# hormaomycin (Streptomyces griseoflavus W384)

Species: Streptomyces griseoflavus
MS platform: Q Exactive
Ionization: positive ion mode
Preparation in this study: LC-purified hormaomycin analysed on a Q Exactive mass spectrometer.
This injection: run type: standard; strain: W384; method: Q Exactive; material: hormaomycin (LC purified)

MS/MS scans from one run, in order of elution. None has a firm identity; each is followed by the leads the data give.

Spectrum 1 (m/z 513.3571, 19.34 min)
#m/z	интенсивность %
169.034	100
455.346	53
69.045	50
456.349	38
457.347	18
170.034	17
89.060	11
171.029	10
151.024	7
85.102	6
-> Small ions: 171.029 C7H7O5+, 89.060 C4H9O2+, 85.102 C6H13+, 69.045 C3H5N2+.

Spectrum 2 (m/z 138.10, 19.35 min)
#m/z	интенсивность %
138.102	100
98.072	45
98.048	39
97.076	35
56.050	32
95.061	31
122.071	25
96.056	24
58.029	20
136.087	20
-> Small ions: 56.050 C3H6N+.

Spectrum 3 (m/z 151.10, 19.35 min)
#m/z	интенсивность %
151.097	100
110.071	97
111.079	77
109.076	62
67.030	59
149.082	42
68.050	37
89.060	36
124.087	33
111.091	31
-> Small ions: 109.076 C6H9N2+, 68.050 C4H6N+, 67.030 C3H3N2+.

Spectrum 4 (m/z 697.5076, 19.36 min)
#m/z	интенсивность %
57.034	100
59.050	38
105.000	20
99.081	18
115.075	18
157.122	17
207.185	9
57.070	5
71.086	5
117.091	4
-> Small ions: 115.075 C6H11O2+, 99.081 C6H11O+, 71.086 C5H11+, 59.050 C3H7O+, 57.070 C4H9+, 57.034 C3H5O+.

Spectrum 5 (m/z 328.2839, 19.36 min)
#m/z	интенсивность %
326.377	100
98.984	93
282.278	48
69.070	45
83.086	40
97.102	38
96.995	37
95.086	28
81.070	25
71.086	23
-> Small ions: 97.102 C7H13+, 95.086 C7H11+, 83.086 C6H11+, 81.070 C6H9+, 71.086 C5H11+, 69.070 C5H9+.

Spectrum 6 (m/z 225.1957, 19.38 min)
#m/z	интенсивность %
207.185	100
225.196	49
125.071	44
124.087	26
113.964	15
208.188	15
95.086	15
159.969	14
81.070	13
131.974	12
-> Small ions: 95.086 C7H11+, 81.070 C6H9+.

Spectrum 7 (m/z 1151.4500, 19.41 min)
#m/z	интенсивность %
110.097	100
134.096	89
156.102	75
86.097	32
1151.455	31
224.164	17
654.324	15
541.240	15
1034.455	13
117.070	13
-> Small ions: 134.096 C9H12N+, 117.070 C9H9+, 110.097 C7H12N+, 86.097 C5H12N+. Often a marker: 86.097 (leucine or isoleucine immonium); isomers are possible.

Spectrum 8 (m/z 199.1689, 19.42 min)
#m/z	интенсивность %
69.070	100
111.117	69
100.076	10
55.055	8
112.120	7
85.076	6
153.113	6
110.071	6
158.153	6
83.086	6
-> Small ions: 111.117 C8H15+, 83.086 C6H11+, 69.070 C5H9+, 55.055 C4H7+.

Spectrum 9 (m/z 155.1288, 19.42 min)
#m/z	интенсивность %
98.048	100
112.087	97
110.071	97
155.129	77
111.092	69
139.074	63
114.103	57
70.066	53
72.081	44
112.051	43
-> Small ions: 114.103 C5H12N3+, 112.087 C5H10N3+, 111.092 C6H11N2+, 110.071 C5H8N3+, 72.081 C4H10N+, 70.066 C4H8N+. Often a marker: 110.071 (histidine immonium), 70.066 (proline immonium); isomers are possible.

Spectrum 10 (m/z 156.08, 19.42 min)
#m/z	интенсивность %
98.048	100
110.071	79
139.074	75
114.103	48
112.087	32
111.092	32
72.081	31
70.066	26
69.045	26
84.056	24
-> No annotation.

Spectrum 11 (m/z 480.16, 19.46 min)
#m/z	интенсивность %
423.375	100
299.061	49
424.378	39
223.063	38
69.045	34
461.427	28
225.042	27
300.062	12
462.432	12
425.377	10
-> Likely siloxane background ion.

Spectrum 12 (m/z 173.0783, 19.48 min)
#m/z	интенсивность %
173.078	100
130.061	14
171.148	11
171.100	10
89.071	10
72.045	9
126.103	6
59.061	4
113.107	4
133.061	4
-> No confident match or formula.

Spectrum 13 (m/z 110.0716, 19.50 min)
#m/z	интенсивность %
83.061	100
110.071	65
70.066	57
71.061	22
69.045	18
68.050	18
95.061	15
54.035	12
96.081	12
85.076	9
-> Small ions: 95.061 C5H7N2+, 83.061 C4H7N2+, 69.045 C3H5N2+, 68.050 C4H6N+, 54.035 C3H4N+. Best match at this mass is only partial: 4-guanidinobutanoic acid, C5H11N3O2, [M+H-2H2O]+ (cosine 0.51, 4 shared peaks).

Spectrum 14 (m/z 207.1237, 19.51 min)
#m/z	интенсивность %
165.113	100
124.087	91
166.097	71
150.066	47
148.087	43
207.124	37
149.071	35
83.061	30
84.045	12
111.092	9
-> Small ions: 124.087 C6H10N3+, 111.092 C6H11N2+, 84.045 C4H6NO+, 83.061 C4H7N2+.

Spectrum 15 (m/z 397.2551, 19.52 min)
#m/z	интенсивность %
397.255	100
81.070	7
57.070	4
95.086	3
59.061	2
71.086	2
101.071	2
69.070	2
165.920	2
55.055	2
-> Small ions: 101.071 C4H9N2O+, 95.086 C7H11+, 81.070 C6H9+, 71.086 C5H11+, 69.070 C5H9+, 59.061 C2H7N2+, 57.070 C4H9+, 55.055 C4H7+.

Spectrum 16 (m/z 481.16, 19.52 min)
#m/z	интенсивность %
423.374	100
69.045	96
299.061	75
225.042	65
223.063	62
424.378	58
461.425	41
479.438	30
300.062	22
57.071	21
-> Small ions: 69.045 C3H5N2+, 57.071 C4H9+.

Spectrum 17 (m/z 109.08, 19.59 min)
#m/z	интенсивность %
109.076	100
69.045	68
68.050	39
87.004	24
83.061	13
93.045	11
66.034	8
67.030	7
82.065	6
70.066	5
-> Not annotated.

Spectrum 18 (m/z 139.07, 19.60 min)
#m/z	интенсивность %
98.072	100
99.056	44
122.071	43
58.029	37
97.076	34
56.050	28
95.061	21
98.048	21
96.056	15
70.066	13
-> No confident match or formula.

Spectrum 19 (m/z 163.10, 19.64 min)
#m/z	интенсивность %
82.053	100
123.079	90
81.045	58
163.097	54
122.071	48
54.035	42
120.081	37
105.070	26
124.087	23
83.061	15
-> The ion at 82.053 would be the monomer if this is a proton-bound dimer. Small ions: 120.081 C8H10N+, 105.070 C8H9+, 83.061 C4H7N2+, 81.045 C4H5N2+, 54.035 C3H4N+. Often a marker: 120.081 (phenylalanine immonium); isomers are possible.

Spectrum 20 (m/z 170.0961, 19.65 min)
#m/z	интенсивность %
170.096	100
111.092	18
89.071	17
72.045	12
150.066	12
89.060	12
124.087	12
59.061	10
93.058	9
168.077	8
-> No annotation.

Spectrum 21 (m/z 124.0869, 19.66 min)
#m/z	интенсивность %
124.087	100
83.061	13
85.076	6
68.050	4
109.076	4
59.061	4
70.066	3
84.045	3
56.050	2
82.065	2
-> Small ions: 109.076 C6H9N2+, 85.076 C4H9N2+, 83.061 C4H7N2+, 82.065 C5H8N+, 70.066 C4H8N+, 68.050 C4H6N+, 59.061 C2H7N2+, 56.050 C3H6N+. Often a marker: 70.066 (proline immonium); isomers are possible.

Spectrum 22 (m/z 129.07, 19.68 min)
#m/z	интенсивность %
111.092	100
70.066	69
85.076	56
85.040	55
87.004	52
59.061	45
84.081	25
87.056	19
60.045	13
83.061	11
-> No confident match or formula.

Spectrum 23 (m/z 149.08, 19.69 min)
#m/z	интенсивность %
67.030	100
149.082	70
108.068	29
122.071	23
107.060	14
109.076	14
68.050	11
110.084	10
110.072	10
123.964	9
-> Small ions: 110.072 C5H8N3+, 68.050 C4H6N+, 67.030 C3H3N2+.

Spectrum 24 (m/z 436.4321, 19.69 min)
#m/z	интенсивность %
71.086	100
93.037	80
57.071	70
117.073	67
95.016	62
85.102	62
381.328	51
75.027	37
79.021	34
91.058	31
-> Small ions: 85.102 C6H13+, 71.086 C5H11+, 57.071 C4H9+.

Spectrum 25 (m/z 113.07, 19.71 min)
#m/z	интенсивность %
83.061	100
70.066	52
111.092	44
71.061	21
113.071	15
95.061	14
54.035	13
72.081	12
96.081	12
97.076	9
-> Small ions: 97.076 C5H9N2+, 95.061 C5H7N2+, 83.061 C4H7N2+, 71.061 C3H7N2+, 70.066 C4H8N+, 54.035 C3H4N+. Often a marker: 70.066 (proline immonium); isomers are possible.

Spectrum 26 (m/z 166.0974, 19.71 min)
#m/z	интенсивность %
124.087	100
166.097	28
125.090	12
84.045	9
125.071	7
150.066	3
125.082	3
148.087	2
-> Small ions: 125.071 C6H9N2O+, 124.087 C6H10N3+, 84.045 C4H6NO+.

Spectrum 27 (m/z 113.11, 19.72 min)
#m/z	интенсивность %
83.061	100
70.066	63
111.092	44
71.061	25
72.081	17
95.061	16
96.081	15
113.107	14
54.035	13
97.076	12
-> Small ions: 54.035 C3H4N+.

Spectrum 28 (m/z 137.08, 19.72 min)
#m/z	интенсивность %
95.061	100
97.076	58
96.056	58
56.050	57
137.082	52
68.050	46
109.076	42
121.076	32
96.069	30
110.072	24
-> Small ions: 68.050 C4H6N+, 56.050 C3H6N+.

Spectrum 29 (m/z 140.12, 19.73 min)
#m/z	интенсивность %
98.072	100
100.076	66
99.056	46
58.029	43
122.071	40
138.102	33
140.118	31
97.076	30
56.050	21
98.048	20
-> Small ions: 98.072 C4H8N3+, 97.076 C5H9N2+, 56.050 C3H6N+.

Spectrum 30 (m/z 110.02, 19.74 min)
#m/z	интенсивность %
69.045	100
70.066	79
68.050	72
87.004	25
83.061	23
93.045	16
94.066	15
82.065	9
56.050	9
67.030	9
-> No confident match or formula.

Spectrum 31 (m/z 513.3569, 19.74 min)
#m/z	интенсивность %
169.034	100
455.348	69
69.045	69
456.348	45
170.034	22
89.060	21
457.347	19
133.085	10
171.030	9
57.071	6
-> Small ions: 89.060 C4H9O2+, 69.045 C3H5N2+, 57.071 C4H9+. Often a marker: 89.060 (polyethylene glycol unit); isomers are possible.

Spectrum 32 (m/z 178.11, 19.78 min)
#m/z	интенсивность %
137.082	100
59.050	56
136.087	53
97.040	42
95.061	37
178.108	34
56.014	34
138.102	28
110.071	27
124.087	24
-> Small ions: 136.087 C7H10N3+, 124.087 C6H10N3+, 110.071 C5H8N3+, 95.061 C5H7N2+, 59.050 C3H7O+. Often a marker: 110.071 (histidine immonium); isomers are possible.

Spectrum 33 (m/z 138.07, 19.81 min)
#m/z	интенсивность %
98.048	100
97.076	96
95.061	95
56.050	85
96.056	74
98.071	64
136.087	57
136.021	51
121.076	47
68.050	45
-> No confident match or formula.

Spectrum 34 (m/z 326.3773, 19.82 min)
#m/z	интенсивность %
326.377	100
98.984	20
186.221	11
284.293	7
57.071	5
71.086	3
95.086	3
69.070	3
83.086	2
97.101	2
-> Small ions: 97.101 C7H13+, 95.086 C7H11+, 83.086 C6H11+, 71.086 C5H11+, 69.070 C5H9+, 57.071 C4H9+.
